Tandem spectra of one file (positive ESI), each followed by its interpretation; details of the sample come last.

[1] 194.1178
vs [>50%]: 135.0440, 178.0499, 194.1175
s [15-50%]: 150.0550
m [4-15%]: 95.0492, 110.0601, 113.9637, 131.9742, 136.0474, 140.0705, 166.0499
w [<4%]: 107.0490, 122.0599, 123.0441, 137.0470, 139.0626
C11H16NO2+; most likely C11H15NO2 as [M+H]+. No structure assigned. Retention 217 s.
Peaks: 95.0492: C6H7O+ loss of C5H9NO; 107.0490: C7H7O+ loss of C4H9NO; 110.0601: C6H8NO+ loss of C5H8O; 122.0599: C7H8NO+ loss of C4H8O; 123.0441: C7H7O2+ loss of C4H9N; 135.0440: C8H7O2+ loss of C3H9N; 140.0705: C7H10NO2+ loss of C4H6; 150.0550: C8H8NO2+ loss of C3H8; 194.1175: C11H16NO2+ (precursor)

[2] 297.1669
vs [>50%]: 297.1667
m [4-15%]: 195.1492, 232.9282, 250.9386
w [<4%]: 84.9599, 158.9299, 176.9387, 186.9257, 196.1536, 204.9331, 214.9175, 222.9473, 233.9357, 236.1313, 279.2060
Likely inorganic or metal-containing ion. Retention 227 s.

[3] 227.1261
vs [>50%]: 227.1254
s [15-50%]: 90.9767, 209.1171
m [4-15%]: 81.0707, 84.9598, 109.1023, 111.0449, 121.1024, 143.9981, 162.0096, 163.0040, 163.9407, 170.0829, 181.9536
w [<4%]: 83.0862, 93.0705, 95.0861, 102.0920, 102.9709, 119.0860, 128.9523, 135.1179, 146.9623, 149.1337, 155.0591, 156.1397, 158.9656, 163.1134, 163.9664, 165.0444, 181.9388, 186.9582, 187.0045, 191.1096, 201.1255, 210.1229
Ion formula probably C10H20NaO4+. The call may need more than this one scan. Retention 215 s.

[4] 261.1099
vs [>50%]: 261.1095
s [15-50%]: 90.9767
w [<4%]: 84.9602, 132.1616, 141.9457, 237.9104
Ion formula probably C13H18NaO4+. Another ion of the same compound would help confirm this. Retention 219 s.

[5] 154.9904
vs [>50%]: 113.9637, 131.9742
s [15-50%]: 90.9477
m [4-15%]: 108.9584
Likely inorganic or metal-containing ion. Retention 229 s.

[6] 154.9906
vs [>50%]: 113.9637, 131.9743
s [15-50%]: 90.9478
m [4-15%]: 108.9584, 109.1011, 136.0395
Likely iron adduct ion: FeC4H7N2O+. Retention 219 s.

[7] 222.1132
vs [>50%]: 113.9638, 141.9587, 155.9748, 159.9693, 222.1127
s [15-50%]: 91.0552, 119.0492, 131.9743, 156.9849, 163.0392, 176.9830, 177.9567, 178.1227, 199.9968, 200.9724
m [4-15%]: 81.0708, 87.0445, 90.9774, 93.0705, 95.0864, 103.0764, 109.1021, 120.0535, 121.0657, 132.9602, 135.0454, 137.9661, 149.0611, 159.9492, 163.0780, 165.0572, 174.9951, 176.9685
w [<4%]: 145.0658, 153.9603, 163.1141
Ion formula probably C12H16NO3+. A better scan would help confirm this. Much of the strong signal is not assigned to this ion. Retention 219 s.

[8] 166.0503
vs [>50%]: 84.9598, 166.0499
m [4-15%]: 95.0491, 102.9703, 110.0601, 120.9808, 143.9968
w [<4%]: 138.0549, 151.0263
Likely calcium adduct ion: CaC2H12N3O3+. Retention 219 s.

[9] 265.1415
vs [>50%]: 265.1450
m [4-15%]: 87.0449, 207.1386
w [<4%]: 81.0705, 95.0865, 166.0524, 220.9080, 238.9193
Low-mass fragments fit 87.0449 C4H7O2+, 81.0705 C6H9+. No formula scored well. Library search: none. Retention 217 s.

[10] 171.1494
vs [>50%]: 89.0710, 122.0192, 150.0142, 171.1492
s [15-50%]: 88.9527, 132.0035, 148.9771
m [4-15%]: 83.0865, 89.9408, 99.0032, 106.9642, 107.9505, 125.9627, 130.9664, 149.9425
Ion formula probably C9H19N2O+. The call may need more than this one scan. Much of the strong signal is not assigned to this ion. Retention 226 s.

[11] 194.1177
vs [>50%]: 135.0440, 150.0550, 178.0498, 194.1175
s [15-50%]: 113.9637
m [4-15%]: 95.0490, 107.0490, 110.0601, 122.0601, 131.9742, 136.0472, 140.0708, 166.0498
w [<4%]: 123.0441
C11H16NO2+; most likely C11H15NO2 as [M+H]+. No structure assigned. Retention 222 s.

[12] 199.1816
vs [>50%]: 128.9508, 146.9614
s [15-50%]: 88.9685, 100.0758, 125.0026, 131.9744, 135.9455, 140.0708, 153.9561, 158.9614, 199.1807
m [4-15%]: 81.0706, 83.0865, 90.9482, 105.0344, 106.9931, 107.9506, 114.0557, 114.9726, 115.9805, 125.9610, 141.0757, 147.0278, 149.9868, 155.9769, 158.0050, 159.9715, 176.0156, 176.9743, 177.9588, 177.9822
Ion formula probably C11H23N2O+. The call may need more than this one scan. Much of the strong signal is not assigned to this ion. Retention 218 s.

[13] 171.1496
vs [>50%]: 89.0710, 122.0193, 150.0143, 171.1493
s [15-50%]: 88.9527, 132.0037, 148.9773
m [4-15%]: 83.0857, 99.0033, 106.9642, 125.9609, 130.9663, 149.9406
Ion formula probably C9H19N2O+. The call may need more than this one scan. Much of the strong signal is not assigned to this ion. Retention 220 s.

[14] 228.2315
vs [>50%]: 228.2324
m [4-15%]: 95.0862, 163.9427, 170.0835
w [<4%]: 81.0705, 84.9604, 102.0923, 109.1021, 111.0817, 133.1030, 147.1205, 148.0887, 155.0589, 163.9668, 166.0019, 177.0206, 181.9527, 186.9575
Ion formula probably C14H30NO+. A better scan would help confirm this. Retention 230 s.

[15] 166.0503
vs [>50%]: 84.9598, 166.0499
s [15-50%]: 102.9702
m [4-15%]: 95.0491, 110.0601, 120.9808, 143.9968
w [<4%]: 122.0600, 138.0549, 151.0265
Likely calcium adduct ion: CaC2H12N3O3+. Retention 213 s.

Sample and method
Sample origin: Zea mays with Bacillus subtilis
Acquired on: Q-Exactive
Preparation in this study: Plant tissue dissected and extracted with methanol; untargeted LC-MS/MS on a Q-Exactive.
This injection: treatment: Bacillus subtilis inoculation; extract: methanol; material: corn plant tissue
Project: Corn-Bacillus Interaction V
Accession: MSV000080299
